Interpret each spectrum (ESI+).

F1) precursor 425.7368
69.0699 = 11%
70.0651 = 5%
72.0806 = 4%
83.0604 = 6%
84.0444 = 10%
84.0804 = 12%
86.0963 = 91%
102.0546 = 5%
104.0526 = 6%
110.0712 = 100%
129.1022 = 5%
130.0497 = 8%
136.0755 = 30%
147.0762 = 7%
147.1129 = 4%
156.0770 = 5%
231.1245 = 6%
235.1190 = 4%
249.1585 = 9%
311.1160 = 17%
By mass alone: 147.0762 C5H11N2O3+, 136.0755 C8H10NO+, 130.0497 C5H8NO3+, 129.1022 C6H13N2O+, 110.0712 C5H8N3+, 102.0546 C4H8NO2+, 86.0963 C5H12N+, 84.0804 C5H10N+, 84.0444 C4H6NO+, 83.0604 C4H7N2+, 69.0699 C5H9+. Often a marker: 136.0755 (tyrosine immonium), 110.0712 (histidine immonium), 86.0963 (leucine or isoleucine immonium); isomers are possible. RT 208 s.

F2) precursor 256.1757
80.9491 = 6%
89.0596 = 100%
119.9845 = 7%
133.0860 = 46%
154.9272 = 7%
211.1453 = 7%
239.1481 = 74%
Likely pentaethylene glycol, OCCOCCOCCOCCOCCO (C10H22O6, [M+NH4]+). RT 200 s.
Possible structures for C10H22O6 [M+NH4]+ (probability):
89% pentaethylene glycol, OCCOCCOCCOCCOCCO
11% none of these
Fragment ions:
m/z 239.1481 C10H23O6+
m/z 133.0860 C6H13O3+ (*CCOCCOCCO)
m/z 89.0596 C4H9O2+ (*CCOCCO)

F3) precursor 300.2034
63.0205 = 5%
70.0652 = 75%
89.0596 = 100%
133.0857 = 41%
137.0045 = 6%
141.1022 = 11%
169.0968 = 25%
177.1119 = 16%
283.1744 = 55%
By mass alone: 169.0968 C8H13N2O2+, 141.1022 C7H13N2O+, 89.0596 C4H9O2+, 70.0652 C4H8N+. Often a marker: 89.0596 (polyethylene glycol unit), 70.0652 (proline immonium); isomers are possible. RT 213 s.

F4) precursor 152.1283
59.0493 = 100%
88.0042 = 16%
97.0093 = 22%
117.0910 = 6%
Likely formula C6H14O3 ([M+NH4]+, ion C6H18NO3+). This scan alone may not settle the call. RT 203 s.
Possible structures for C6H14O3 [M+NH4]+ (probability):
10% poly(propylene glycol) macromolecule, CC(O)COC(C)CO
10% 1,1'-oxydi-2-propanol, CC(O)COCC(C)O
4% 2-(1-hydroxypropan-2-yloxy)propan-1-ol, CC(CO)OC(C)CO
76% none of these
Fragment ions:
m/z 117.0910 C6H13O2+
m/z 59.0493 C3H7O+

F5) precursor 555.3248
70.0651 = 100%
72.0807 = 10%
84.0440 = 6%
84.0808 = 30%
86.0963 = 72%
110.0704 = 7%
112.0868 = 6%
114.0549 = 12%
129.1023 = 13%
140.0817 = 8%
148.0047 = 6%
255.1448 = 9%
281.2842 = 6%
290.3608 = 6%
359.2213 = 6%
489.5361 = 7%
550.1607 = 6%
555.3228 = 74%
By mass alone: 140.0817 C6H10N3O+, 129.1023 C6H13N2O+, 114.0549 C5H8NO2+, 112.0868 C5H10N3+, 86.0963 C5H12N+, 84.0808 C5H10N+, 84.0440 C4H6NO+, 72.0807 C4H10N+, 70.0651 C4H8N+. Often a marker: 86.0963 (leucine or isoleucine immonium), 84.0808 (lysine or pipecolate immonium), 70.0651 (proline immonium); isomers are possible. RT 222 s.

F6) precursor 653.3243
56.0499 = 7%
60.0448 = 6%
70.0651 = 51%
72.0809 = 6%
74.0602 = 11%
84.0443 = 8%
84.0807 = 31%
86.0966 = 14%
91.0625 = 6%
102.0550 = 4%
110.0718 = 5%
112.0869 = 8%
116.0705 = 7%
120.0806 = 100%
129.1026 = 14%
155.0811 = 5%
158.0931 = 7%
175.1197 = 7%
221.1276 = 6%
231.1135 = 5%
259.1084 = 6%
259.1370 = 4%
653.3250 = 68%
By mass alone: 129.1026 C6H13N2O+, 120.0806 C8H10N+, 116.0705 C5H10NO2+, 112.0869 C5H10N3+, 86.0966 C5H12N+, 84.0807 C5H10N+, 84.0443 C4H6NO+, 74.0602 C3H8NO+, 72.0809 C4H10N+, 70.0651 C4H8N+, 60.0448 C2H6NO+, 56.0499 C3H6N+. Often a marker: 120.0806 (phenylalanine immonium), 84.0807 (lysine or pipecolate immonium), 70.0651 (proline immonium); isomers are possible. RT 215 s.

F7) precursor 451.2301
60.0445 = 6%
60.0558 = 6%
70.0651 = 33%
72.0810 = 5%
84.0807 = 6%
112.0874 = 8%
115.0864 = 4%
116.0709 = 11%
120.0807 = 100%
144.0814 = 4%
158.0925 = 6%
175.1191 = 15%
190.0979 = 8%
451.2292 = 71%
[M+H]+ of C20H30N6O6; a weak lead is Phe-Arg-Glu, NC(N)=NCCCC(NC(=O)C(N)Cc1ccccc1)C(=O)NC(CCC(=O)O)C(=O)O or something close to it. RT 202 s.
Fragment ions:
m/z 451.2292 C20H31N6O6+ (precursor)
m/z 190.0979 C10H12N3O+
m/z 175.1191 C6H15N4O2+
m/z 158.0925 C6H12N3O2+
m/z 144.0814 C10H10N+
m/z 120.0807 C8H10N+
m/z 116.0709 C5H10NO2+
m/z 115.0864 C5H11N2O+
m/z 112.0874 C5H10N3+
m/z 84.0807 C5H10N+
m/z 72.0810 C4H10N+
m/z 70.0651 C4H8N+
m/z 60.0445 C2H6NO+

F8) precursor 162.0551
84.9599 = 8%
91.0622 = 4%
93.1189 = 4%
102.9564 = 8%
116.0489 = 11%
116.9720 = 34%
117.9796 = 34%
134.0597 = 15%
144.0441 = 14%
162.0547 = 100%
Likely formula C9H7NO2 ([M+H]+, ion C9H8NO2+). RT 206 s.

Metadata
Organism or sample type: Mus musculus
MS platform: Q Exactive
Study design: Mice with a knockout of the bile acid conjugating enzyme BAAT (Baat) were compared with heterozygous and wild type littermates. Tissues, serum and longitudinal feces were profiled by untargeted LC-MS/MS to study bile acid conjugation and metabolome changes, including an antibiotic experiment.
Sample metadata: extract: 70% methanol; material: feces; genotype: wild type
Title: BAAT knockout mouse metabolome
